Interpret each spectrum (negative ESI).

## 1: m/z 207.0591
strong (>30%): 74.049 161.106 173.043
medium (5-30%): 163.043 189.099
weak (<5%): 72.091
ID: Ion formula probably C10H11N2OS-. May be an in-source fragment. Much of the strong signal is not assigned to this ion. tR 278 s. CE 35.

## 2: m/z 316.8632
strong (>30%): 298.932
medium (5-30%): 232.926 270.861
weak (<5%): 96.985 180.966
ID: Likely inorganic or metal-containing ion. tR 339 s. CE 35.

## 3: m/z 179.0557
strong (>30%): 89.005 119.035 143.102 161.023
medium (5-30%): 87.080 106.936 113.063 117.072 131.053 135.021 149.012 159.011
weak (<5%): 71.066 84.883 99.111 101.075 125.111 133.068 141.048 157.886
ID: Ion formula probably C6H11O6-. This scan alone may not settle the call. Much of the strong signal is not assigned to this ion. tR 917 s. CE 35.

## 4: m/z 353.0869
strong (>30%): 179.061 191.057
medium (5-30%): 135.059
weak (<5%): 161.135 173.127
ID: [M-H]- of C16H18O9; a weak lead is Chlorogenic Acid, O=C(C=Cc1ccc(O)c(O)c1)OC1CC(O)(C(=O)O)CC(O)C1O or something close to it. tR 1003 s. CE 35.
Candidates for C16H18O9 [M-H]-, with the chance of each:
Chlorogenic Acid, O=C(C=Cc1ccc(O)c(O)c1)OC1CC(O)(C(=O)O)CC(O)C1O, p=32%
1-Caffeoylquinic acid, O=C(C=Cc1ccc(O)c(O)c1)OC1(C(=O)O)CC(O)C(O)C(O)C1, p=5%
O=C(C=Cc1ccc(O)c(O)c1)OC1CC(O)CC(O)(C(=O)O)C1O, p=3%
none of these, p=60%

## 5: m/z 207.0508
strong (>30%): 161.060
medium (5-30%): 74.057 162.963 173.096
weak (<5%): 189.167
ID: Ion formula probably C7H11O7-. This ion alone may not settle the call. Much of the strong signal is not assigned to this ion. tR 1052 s. CE 35.

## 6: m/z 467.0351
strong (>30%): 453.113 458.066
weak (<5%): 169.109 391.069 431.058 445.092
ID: Likely multiply charged ion. This ion alone may not settle the call. tR 1326 s. CE 35.

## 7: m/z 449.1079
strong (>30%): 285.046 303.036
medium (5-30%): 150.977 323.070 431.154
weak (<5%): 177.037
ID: Ion formula probably C21H21O11-. tR 1392 s. CE 35.
Candidates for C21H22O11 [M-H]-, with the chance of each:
Astilbin, CC1OC(OC2C(=O)c3c(O)cc(O)cc3OC2c2ccc(O)c(O)c2)C(O)C(O)C1O, p=29%
none of these, p=71%

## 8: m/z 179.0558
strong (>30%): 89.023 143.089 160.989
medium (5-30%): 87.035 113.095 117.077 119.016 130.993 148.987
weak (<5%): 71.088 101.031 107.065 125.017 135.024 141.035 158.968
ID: Ion formula probably C6H11O6-. This ion alone may not settle the call. Much of the strong signal is not assigned to this ion. tR 1428 s. CE 35.

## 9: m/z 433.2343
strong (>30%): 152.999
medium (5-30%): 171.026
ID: Ion formula probably C21H38O7P-. This scan alone may not settle the call. Much of the strong signal is not assigned to this ion. tR 2160 s. CE 35.

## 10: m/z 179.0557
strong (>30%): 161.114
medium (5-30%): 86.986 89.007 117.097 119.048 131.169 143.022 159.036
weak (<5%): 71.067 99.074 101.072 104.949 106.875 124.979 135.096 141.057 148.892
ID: Ion formula probably C6H11O6-. This ion alone may not settle the call. Much of the strong signal is not assigned to this ion. tR 2290 s. CE 35.

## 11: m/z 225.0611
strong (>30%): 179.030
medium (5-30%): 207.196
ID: Ion formula probably C7H13O8-. This scan alone may not settle the call. Much of the strong signal is not assigned to this ion. tR 2482 s. CE 35.

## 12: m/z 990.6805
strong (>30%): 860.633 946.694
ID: Ion formula probably C56H97NO11P-. This scan alone may not settle the call. tR 3023 s. CE 35.

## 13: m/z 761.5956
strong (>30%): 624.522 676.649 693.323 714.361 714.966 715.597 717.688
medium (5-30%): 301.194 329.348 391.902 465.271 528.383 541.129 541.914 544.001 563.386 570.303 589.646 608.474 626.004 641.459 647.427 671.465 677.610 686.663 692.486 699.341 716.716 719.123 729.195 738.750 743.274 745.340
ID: Main product ions: 677.610 C43H81O5-, 301.194 C23H25-. Ion formula probably C46H81O8-. Much of the strong signal is not assigned to this ion. tR 3416 s. CE 35.

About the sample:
Listed for the study as a whole: Jatropha curcas, blank sample
Instrument: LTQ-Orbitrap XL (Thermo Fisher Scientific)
Sample: tissue: fruit; dev stage: stage 2; isolate: KDRI2022_SE15_JC0002; organism: Jatropha curcas
Study: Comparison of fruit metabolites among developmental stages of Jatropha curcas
